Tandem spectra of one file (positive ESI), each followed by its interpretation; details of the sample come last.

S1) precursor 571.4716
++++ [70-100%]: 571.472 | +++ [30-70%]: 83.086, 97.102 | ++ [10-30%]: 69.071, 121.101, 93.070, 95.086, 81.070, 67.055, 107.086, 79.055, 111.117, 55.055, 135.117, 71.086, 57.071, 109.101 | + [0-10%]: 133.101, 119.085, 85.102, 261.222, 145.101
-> Tentative composition C37H63O4+. RT 8.0 min.
Peaks:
55.055 C4H7+
57.071 C4H9+
67.055 C5H7+
69.071 C5H9+
71.086 C5H11+
79.055 C6H7+
81.070 C6H9+
83.086 C6H11+
85.102 C6H13+
93.070 C7H9+
95.086 C7H11+
97.102 C7H13+
107.086 C8H11+
109.101 C8H13+
111.117 C8H15+
119.085 C9H11+
121.101 C9H13+
133.101 C10H13+
135.117 C10H15+
145.101 C11H13+
571.472 C37H63O4+ precursor

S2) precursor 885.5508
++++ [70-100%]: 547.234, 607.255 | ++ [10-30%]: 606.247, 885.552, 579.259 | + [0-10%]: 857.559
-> [M+H]+ of C55H72N4O6; a weak lead is Pheophytin-b, C=Cc1c(C)c2cc3nc(c4c5[nH]c(cc6nc(cc1[nH]2)C(C=O)=C6CC)c(C)c5C(=O)C4C(=O)OC)C(CCC(=O)OCC=C(C)CCCC(C)CCCC(C)CCCC(C)C)C3C or something close to it. Confidence 0.67. RT 8.0 min.
Peaks:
547.234 C33H31N4O4+
579.259 C34H35N4O5+
606.247 C35H34N4O6+•
607.255 C35H35N4O6+
857.559 C54H73N4O5+ (CO lost)
885.552 C55H73N4O6+ precursor
Candidates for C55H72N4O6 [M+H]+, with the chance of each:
Pheophytin-b, C=Cc1c(C)c2cc3nc(c4c5[nH]c(cc6nc(cc1[nH]2)C(C=O)=C6CC)c(C)c5C(=O)C4C(=O)OC)C(CCC(=O)OCC=C(C)CCCC(C)CCCC(C)CCCC(C)C)C3C: 67%
not listed: 33%

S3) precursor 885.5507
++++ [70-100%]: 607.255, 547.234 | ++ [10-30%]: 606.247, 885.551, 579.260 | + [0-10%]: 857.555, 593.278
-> [M+H]+ of C55H72N4O6; a weak lead is Pheophytin-b, C=Cc1c(C)c2cc3nc(c4c5[nH]c(cc6nc(cc1[nH]2)C(C=O)=C6CC)c(C)c5C(=O)C4C(=O)OC)C(CCC(=O)OCC=C(C)CCCC(C)CCCC(C)CCCC(C)C)C3C or something close to it. Confidence 0.67. RT 7.9 min.
Peaks:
547.234 C33H31N4O4+
579.260 C34H35N4O5+
606.247 C35H34N4O6+•
607.255 C35H35N4O6+
857.555 C54H73N4O5+ (CO lost)
885.551 C55H73N4O6+ precursor
Candidates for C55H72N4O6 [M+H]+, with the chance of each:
Pheophytin-b, C=Cc1c(C)c2cc3nc(c4c5[nH]c(cc6nc(cc1[nH]2)C(C=O)=C6CC)c(C)c5C(=O)C4C(=O)OC)C(CCC(=O)OCC=C(C)CCCC(C)CCCC(C)CCCC(C)C)C3C: 67%
not listed: 33%

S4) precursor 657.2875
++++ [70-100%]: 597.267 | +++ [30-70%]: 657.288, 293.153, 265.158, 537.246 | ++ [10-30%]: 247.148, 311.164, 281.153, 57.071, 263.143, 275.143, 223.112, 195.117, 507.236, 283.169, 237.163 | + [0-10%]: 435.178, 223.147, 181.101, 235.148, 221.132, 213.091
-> Candidate ion formulas, none certain: C33H46NaO12+ 0.13. Precursor loses C2H4O2 to 597.267. RT 7.9 min.

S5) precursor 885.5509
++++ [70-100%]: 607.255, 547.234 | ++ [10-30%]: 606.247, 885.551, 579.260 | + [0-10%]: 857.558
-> [M+H]+ of C55H72N4O6; a weak lead is Pheophytin-b, C=Cc1c(C)c2cc3nc(c4c5[nH]c(cc6nc(cc1[nH]2)C(C=O)=C6CC)c(C)c5C(=O)C4C(=O)OC)C(CCC(=O)OCC=C(C)CCCC(C)CCCC(C)CCCC(C)C)C3C or something close to it. Class: Tetrapyrroles and derivatives. Confidence 0.67. RT 8.0 min.
Peaks:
547.234 C33H31N4O4+
579.260 C34H35N4O5+
606.247 C35H34N4O6+•
607.255 C35H35N4O6+
857.558 C54H73N4O5+ (CO lost)
885.551 C55H73N4O6+ precursor
Candidates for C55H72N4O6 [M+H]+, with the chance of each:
Pheophytin-b, C=Cc1c(C)c2cc3nc(c4c5[nH]c(cc6nc(cc1[nH]2)C(C=O)=C6CC)c(C)c5C(=O)C4C(=O)OC)C(CCC(=O)OCC=C(C)CCCC(C)CCCC(C)CCCC(C)C)C3C: 67%
not listed: 33%

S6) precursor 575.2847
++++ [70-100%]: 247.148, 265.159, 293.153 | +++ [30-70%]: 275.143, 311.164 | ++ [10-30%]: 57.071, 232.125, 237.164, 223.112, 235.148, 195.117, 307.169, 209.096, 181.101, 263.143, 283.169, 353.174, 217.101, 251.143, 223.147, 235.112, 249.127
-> Candidate ion formulas, none certain: C31H43O10+ 0.26. RT 7.9 min.

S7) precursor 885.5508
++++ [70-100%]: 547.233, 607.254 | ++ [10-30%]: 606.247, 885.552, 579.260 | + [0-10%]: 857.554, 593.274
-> [M+H]+ of C55H72N4O6; a weak lead is Pheophytin-b, C=Cc1c(C)c2cc3nc(c4c5[nH]c(cc6nc(cc1[nH]2)C(C=O)=C6CC)c(C)c5C(=O)C4C(=O)OC)C(CCC(=O)OCC=C(C)CCCC(C)CCCC(C)CCCC(C)C)C3C or something close to it. Confidence 0.67. RT 8.0 min.
Peaks:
547.233 C33H31N4O4+
579.260 C34H35N4O5+
593.274 C35H37N4O5+
606.247 C35H34N4O6+•
607.254 C35H35N4O6+
885.552 C55H73N4O6+ precursor
Candidates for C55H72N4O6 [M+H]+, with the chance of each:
Pheophytin-b, C=Cc1c(C)c2cc3nc(c4c5[nH]c(cc6nc(cc1[nH]2)C(C=O)=C6CC)c(C)c5C(=O)C4C(=O)OC)C(CCC(=O)OCC=C(C)CCCC(C)CCCC(C)CCCC(C)C)C3C: 67%
not listed: 33%

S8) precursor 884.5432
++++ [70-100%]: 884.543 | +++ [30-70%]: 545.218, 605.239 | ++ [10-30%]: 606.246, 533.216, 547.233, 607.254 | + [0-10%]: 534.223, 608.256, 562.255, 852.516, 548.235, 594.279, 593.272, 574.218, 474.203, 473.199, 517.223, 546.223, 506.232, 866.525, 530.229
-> Tentative composition C55H71N4O6+. The selected precursor is its M+1 isotope peak. Confidence 0.72. RT 8.0 min.

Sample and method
Organism or sample type: Agave tequilana
Instrument: Orbitrap Fusion
This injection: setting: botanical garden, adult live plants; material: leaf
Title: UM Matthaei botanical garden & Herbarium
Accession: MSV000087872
